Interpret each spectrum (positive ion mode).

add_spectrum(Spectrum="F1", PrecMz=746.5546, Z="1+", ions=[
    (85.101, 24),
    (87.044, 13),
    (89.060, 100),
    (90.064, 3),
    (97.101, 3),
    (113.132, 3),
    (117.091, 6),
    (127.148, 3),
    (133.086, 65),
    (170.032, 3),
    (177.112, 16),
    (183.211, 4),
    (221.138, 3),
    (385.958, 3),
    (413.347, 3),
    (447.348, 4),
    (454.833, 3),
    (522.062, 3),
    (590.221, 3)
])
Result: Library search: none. No confident formula. Low-mass fragments fit 89.060 C4H9O2+, 87.044 C4H7O2+, 85.101 C6H13+. Commonly read as 89.060 (polyethylene glycol unit), though other structures fit. Observed at 149 s.

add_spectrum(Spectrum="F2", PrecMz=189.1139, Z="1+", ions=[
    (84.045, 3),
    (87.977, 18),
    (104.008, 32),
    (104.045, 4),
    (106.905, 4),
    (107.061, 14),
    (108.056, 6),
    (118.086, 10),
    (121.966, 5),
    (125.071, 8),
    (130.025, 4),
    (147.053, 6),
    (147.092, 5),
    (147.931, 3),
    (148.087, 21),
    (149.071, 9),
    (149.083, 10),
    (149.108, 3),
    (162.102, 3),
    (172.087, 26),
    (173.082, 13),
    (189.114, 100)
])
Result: Tentative composition C10H13N4+. Observed at 167 s.

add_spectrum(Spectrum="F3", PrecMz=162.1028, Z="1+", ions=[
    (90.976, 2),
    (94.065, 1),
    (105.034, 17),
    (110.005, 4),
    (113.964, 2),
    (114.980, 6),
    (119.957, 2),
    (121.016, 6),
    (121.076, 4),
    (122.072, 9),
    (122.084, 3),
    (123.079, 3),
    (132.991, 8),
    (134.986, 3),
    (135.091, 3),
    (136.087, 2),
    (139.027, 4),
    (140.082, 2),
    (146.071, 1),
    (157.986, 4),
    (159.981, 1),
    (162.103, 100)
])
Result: The ion is C9H12N3+. This scan alone may not settle the call. Observed at 171 s.

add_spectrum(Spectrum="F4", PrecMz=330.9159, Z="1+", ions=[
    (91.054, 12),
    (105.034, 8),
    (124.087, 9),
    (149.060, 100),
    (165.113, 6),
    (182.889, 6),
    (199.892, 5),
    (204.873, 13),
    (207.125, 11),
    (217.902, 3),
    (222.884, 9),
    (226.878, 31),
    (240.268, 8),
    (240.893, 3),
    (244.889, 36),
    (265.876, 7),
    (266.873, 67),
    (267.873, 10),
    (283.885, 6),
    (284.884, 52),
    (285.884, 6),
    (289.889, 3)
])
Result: Reads as inorganic or metal-containing ion. (p = 0.80). Observed at 179 s.

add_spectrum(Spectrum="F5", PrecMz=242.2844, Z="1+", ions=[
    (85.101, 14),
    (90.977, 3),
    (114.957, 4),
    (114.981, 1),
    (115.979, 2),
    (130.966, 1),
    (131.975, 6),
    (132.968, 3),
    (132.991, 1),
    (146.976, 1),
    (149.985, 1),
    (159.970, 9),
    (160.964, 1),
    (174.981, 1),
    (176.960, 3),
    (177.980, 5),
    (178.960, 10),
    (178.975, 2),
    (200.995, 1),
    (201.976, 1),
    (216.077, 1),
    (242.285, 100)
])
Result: Tentative composition C16H36N+. Observed at 181 s.

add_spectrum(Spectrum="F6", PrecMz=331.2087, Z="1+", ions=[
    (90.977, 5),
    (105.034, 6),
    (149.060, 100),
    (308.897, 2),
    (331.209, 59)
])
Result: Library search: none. No confident formula. Observed at 262 s.

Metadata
Acquired on: Q Exactive
This injection: method: C18 UHPLC, Q Exactive, positive mode; run type: blank
Project: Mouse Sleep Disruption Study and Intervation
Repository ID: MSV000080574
